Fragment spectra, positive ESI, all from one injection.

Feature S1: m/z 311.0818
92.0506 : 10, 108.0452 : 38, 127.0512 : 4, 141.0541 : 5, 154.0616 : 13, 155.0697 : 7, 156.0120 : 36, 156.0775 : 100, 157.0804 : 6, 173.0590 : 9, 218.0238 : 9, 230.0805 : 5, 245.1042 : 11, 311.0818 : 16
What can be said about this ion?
[M+H]+ of C12H14N4O4S, probably Sulfadimethoxine, COc1cc(NS(=O)(=O)c2ccc(N)cc2)nc(OC)n1. Estimated probability 0.79. It comes off at 4.3 min.
Peak assignments: 311.0818: C12H15N4O4S+ (precursor); 245.1042: C12H13N4O2+; 218.0238: C6H8N3O4S+ (*S(=O)(=O)Nc1cc(OC)nc(OC)n1); 156.0775: C6H10N3O2+ (*Nc1cc(OC)nc(OC)n1); 156.0120: C6H6NO2S+ (*S(=O)(=O)c1ccc(N)cc1); 155.0697: C8H11O3+; 154.0616: C6H8N3O2+ (*Nc1cc(OC)nc(OC)n1); 141.0541: C7H9O3+; 108.0452: C6H6NO+; 92.0506: C6H6N+ (*c1ccc(N)cc1)
Chance of each structure for C12H14N4O4S [M+H]+: Sulfadimethoxine, COc1cc(NS(=O)(=O)c2ccc(N)cc2)nc(OC)n1 0.79; sulphamoprine, COc1cc(OC)nc(NS(=O)(=O)c2ccc(N)cc2)n1 0.09; Sulfadoxine, COc1ncnc(NS(=O)(=O)c2ccc(N)cc2)c1OC 0.05; none of these 0.07

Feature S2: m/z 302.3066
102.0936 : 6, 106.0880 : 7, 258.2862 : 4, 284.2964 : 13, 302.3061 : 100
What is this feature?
Ion C18H40NO2+, likely [M+H]+ of C18H39NO2; structure open. It comes off at 6.4 min.

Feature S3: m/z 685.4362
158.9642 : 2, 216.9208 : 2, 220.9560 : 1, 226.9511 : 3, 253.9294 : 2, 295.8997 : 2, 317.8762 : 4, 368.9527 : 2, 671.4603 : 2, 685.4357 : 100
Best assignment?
Composition C42H63NaO4P+; not identified further. This ion alone may not settle the call. It comes off at 11.7 min.

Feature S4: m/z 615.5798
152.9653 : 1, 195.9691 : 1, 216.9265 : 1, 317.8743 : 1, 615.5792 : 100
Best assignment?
Composition C38H76N2NaO2+; not identified further. This ion alone may not settle the call. It comes off at 11.9 min.

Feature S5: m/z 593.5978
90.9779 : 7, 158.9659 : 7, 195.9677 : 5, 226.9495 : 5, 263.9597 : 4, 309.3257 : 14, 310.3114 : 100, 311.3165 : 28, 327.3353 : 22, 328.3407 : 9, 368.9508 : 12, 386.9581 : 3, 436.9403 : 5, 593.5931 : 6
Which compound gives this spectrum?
[M+H]+ of C38H76N2O2; a weak lead is CCCCCCCCCCCCCCCCCC(=O)NCCNC(=O)CCCCCCCCCCCCCCCCC or something close to it. This scan alone may not settle the call. Estimated probability 0.70. It comes off at 11.9 min.
Peak assignments: 593.5931: C38H77N2O2+ (precursor); 310.3114: C20H40NO+; 309.3257: C20H41N2+
Chance of each structure for C38H76N2O2 [M+H]+: CCCCCCCCCCCCCCCCCC(=O)NCCNC(=O)CCCCCCCCCCCCCCCCC 0.70; none of these 0.30

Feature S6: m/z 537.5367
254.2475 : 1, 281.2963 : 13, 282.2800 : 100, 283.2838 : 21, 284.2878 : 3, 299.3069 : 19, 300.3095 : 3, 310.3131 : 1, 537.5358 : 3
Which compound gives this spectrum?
[M+H]+ of C34H68N2O2; a weak lead is N-[2-(hexadecanoylamino)ethyl]hexadecanamide, CCCCCCCCCCCCCCCC(=O)NCCNC(=O)CCCCCCCCCCCCCCC or something close to it. Estimated probability 0.68. It comes off at 11.9 min.
Peak assignments: 537.5358: C34H69N2O2+ (precursor); 299.3069: C18H39N2O+; 282.2800: C18H36NO+; 281.2963: C18H37N2+
Chance of each structure for C34H68N2O2 [M+H]+: N-[2-(hexadecanoylamino)ethyl]hexadecanamide, CCCCCCCCCCCCCCCC(=O)NCCNC(=O)CCCCCCCCCCCCCCC 0.68; none of these 0.32

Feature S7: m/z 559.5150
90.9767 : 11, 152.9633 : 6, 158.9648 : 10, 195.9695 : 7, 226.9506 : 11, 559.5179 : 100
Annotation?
Reads as inorganic or metal-containing ion. This scan alone may not settle the call. Estimated probability 0.54. It comes off at 12.5 min.

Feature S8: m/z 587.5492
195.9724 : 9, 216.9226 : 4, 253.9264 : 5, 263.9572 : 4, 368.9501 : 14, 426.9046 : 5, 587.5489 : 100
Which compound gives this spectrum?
Reads as inorganic or metal-containing ion. This scan alone may not settle the call. Estimated probability 0.78. It comes off at 13.0 min.

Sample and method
Instrument: maXis
Study design: Tomato samples from different sources (grocery store, farmer's market, home garden), product types (fresh, canned, sundried) and ripening days were profiled by untargeted LC-MS/MS for a food metabolomics class. The design allows comparison of storage time and product type.
This injection: method: C18 reverse phase, positive ESI, maXis Impact; run type: blank
Project: Sytem wide MS class 2018 Food group 2 tomato
